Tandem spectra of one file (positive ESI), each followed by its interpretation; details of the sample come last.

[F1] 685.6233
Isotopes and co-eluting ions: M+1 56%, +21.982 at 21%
666.723; 46 / 454.714; 35 / 403.367; 109 C26H47N2O+ / 401.355; 159 / 386.341; 999 C26H44NO+ / 384.325; 497 C26H42NO+ / 373.306; 40 / 355.297; 77 / 283.840; 35 / 145.101; 41 C11H13+ / 131.085; 122 C10H11+ / 122.096; 49 C8H12N+ / 120.024; 33 / 117.070; 99 C9H9+ / 116.988; 40 / 105.070; 527 C8H9+ / 60.977; 27
Annotation: Ion formula probably C44H81N2O3+. Estimated probability 0.67. Retention 14.6 min.
Ranked candidates for C44H80N2O3 [M+H]+: CCCCCCCCCCCCCCCCCC(=O)NCc1cccc(CNC(=O)CCCCCCCCCCC(O)CCCCCC)c1 (0.15); CCCCCCCCCCCCCCCCCC(=O)NCc1ccc(CNC(=O)CCCCCCCCCCC(O)CCCCCC)cc1 (in silico) (0.04); not listed (0.81)

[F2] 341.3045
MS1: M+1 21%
341.305; 999 precursor / 324.986; 77 / 299.061; 197 / 296.295; 75 / 285.278; 124 C18H37O2+ loss of C3H4O / 283.069; 93 / 209.078; 98 / 183.063; 51 / 144.165; 44 / 123.117; 105 C9H15+ / 109.101; 195 C8H13+ / 103.075; 54 C5H11O2+ / 97.101; 136 C7H13+ / 97.065; 46 C6H9O+ / 95.085; 314 C7H11+ / 91.057; 405 / 88.938; 46 / 85.101; 428 C6H13+ / 83.085; 154 C6H11+ / 81.070; 256 C6H9+ / 73.047; 269 / 71.085; 560 C5H11+ / 69.070; 147 C5H9+ / 67.054; 85 C5H7+ / 57.070; 635 C4H9+ / 57.034; 212 C3H5O+ / 55.054; 116 C4H7+
Annotation: Probably MG 18:0, C21H42O4, as [M+H-H2O]+. Estimated probability 0.84. Retention 14.6 min.

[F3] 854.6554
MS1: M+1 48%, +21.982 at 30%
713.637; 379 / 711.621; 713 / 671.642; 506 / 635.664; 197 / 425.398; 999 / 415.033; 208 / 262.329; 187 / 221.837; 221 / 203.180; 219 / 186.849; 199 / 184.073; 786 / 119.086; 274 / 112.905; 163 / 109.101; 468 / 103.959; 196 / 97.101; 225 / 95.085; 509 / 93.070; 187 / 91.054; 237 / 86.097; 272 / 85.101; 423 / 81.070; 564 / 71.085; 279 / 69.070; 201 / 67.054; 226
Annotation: Mass differences fit C2H8NO4P to 713.637. Low-mass fragments fit 119.086 C9H11+, 109.101 C8H13+, 97.101 C7H13+, 95.085 C7H11+, 93.070 C7H9+, 91.054 C7H7+, 86.097 C5H12N+, 85.101 C6H13+, 81.070 C6H9+, 71.085 C5H11+, 69.070 C5H9+, 67.054 C5H7+. Commonly read as 91.054 (benzyl or tropylium), though other structures fit. No confident formula. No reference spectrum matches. Retention 14.7 min.

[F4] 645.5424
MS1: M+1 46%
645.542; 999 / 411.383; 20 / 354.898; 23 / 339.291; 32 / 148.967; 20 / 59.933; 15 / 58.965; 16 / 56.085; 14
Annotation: Composition C39H74NaO5+; not identified further. Another ion of the same compound would help confirm this. Retention 14.7 min.

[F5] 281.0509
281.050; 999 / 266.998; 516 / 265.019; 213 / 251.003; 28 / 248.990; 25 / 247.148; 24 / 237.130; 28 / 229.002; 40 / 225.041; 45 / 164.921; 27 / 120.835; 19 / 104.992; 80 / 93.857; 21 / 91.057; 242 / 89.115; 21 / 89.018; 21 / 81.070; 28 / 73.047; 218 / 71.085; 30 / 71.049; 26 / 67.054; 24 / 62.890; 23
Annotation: Reads as siloxane background ion. Estimated probability 0.95. Retention 14.7 min.

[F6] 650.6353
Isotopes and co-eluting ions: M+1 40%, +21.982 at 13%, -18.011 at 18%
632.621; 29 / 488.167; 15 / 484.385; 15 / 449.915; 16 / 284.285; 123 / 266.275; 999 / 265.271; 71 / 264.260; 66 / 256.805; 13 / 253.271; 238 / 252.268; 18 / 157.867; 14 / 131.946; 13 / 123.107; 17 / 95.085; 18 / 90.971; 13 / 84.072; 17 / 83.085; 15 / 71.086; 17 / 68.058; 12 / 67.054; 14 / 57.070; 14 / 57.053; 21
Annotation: Ion formula probably C42H82NO3+. What was isolated is the M+2 isotope of that ion. Retention 14.7 min.

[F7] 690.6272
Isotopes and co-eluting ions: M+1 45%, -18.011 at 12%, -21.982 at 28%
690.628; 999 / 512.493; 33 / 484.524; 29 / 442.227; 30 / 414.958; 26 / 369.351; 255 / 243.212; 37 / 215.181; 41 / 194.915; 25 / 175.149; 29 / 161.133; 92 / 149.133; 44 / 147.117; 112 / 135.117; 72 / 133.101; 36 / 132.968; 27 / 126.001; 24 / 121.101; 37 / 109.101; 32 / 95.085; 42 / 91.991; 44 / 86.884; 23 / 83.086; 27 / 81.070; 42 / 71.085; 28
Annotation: Low-mass fragments fit 149.133 C11H17+, 147.117 C11H15+, 135.117 C10H15+, 133.101 C10H13+, 121.101 C9H13+, 109.101 C8H13+, 95.085 C7H11+, 83.086 C6H11+, 81.070 C6H9+, 71.085 C5H11+. No confident formula. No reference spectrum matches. Retention 14.7 min.

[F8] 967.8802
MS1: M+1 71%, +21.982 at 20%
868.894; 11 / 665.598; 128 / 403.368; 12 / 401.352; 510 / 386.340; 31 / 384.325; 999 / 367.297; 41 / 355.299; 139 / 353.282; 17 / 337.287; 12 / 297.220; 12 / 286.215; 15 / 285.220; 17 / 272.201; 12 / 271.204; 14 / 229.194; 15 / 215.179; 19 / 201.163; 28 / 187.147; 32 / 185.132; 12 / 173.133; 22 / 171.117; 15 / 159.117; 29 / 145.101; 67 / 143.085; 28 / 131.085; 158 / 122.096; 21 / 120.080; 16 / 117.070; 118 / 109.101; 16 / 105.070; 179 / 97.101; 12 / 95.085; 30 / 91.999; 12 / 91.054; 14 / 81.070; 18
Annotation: Low-mass fragments fit 145.101 C11H13+, 131.085 C10H11+, 117.070 C9H9+, 105.070 C8H9+. No confident formula. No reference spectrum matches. Retention 14.8 min.

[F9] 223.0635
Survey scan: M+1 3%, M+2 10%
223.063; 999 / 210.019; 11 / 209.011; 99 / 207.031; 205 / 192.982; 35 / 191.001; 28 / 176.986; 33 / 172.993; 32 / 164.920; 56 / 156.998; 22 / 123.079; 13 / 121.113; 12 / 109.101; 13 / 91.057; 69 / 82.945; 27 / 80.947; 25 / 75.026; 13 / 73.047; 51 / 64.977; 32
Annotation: Reads as siloxane background ion. Estimated probability 0.95. Retention 14.8 min.

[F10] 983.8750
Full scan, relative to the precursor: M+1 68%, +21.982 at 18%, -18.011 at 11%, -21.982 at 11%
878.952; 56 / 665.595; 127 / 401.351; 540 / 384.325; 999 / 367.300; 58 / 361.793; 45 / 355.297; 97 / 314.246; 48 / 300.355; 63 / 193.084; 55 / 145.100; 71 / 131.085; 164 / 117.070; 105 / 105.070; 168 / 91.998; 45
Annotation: Low-mass fragments fit 145.100 C11H13+, 131.085 C10H11+, 117.070 C9H9+, 105.070 C8H9+. No confident formula. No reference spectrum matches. Retention 14.8 min.

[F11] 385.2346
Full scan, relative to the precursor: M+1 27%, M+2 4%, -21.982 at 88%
385.233; 999 precursor / 367.335; 246 / 324.325; 310 / 287.124; 102 C15H20NaO4+ loss of C7H14 / 241.194; 65 C18H25+ loss of C4H9NaO4 / 221.145; 53 / 213.163; 61 C16H21+ loss of C6H13NaO4 / 187.148; 59 C14H19+ loss of C8H15NaO4 / 177.933; 49 / 173.132; 92 C13H17+ / 159.117; 138 C12H15+ / 147.117; 48 C11H15+ / 145.100; 60 C11H13+ / 139.900; 45 / 133.100; 53 C10H13+ / 123.041; 59 C5H8NaO2+ / 109.101; 73 C8H13+ / 95.085; 57 C7H11+ / 85.101; 59 C6H13+ / 83.085; 60 C6H11+ / 81.070; 104 C6H9+
Annotation: Composition C22H34NaO4+; not identified further. A better scan would help confirm this. Estimated probability 0.92. Retention 14.9 min.

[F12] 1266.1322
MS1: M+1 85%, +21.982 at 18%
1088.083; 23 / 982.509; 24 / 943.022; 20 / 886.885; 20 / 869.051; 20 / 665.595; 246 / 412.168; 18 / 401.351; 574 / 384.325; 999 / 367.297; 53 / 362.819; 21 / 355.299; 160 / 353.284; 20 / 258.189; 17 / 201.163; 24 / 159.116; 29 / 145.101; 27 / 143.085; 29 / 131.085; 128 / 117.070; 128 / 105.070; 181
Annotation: Low-mass fragments fit 131.085 C10H11+, 117.070 C9H9+, 105.070 C8H9+. No confident formula. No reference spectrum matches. Retention 15.0 min.

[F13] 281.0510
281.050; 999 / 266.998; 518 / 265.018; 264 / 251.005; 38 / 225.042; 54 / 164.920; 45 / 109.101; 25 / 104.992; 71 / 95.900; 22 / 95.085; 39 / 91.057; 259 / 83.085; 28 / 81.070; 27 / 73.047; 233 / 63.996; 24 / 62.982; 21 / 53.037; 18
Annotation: Reads as siloxane background ion. Estimated probability 0.95. Retention 15.0 min.

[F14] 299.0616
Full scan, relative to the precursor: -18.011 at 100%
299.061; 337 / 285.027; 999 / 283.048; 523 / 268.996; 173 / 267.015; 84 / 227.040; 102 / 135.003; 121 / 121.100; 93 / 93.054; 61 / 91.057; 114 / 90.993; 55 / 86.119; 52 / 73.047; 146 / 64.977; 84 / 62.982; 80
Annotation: Low-mass fragments fit 93.054 C3H9O3+. No confident formula. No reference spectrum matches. Retention 15.0 min.

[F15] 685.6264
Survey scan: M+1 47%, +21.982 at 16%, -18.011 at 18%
685.627; 72 precursor / 596.076; 42 / 584.331; 43 / 403.366; 118 C26H47N2O+ / 401.352; 113 C26H45N2O+ / 386.341; 999 C26H44NO+ / 385.342; 37 / 384.325; 537 C26H42NO+ / 368.338; 118 / 367.337; 71 / 355.299; 91 C25H39O+ / 201.164; 57 C15H21+ / 160.120; 37 / 159.117; 67 C12H15+ / 145.101; 46 C11H13+ / 131.085; 129 C10H11+ / 122.096; 48 C8H12N+ / 117.069; 89 C9H9+ / 105.070; 638 C8H9+ / 91.998; 59 / 83.086; 52 C6H11+
Annotation: Ion formula probably C44H81N2O3+. Estimated probability 0.67. Retention 15.1 min.
Ranked candidates for C44H80N2O3 [M+H]+: CCCCCCCCCCCCCCCCCC(=O)NCc1cccc(CNC(=O)CCCCCCCCCCC(O)CCCCCC)c1 (0.15); CCCCCCCCCCCCCCCCCC(=O)NCc1ccc(CNC(=O)CCCCCCCCCCC(O)CCCCCC)cc1 (in silico) (0.04); not listed (0.81)

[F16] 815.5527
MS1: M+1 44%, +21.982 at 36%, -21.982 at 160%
641.512; 57 / 590.215; 61 / 343.103; 50 / 335.889; 53 / 292.993; 57 / 211.007; 308 / 206.016; 46 / 184.073; 999 C5H15NO4P+ / 120.966; 116 / 109.100; 47 C8H13+ / 95.085; 52 C7H11+ / 86.096; 88 C5H12N+ / 81.070; 57 C6H9+
Annotation: Ion formula probably C43H80N2O10P+. Estimated probability 0.51. Retention 15.1 min.

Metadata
Source: Homo sapiens
Mass spectrometer: Thermo Q Exactive Orbitrap
Treatment: 13C3 serine tracer
Strain: A549
Genotype: wild type
Method: reversed phase C18, positive mode
Time: 24 hours
Material: lung cancer cells
Title: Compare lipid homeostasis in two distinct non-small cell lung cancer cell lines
